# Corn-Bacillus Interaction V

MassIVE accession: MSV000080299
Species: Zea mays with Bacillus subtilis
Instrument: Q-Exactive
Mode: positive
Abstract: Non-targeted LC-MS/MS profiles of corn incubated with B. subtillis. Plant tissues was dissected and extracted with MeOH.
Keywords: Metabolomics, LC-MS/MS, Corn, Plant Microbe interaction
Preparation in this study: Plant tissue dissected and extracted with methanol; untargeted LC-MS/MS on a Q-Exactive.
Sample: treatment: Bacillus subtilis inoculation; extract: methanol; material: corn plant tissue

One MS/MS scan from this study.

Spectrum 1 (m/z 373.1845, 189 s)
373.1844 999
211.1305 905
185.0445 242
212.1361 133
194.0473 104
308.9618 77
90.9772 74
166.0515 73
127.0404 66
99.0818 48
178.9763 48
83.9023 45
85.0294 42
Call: Best ion formula, uncertain: C21H26NO5+. What was isolated is the M+1 isotope of that ion.
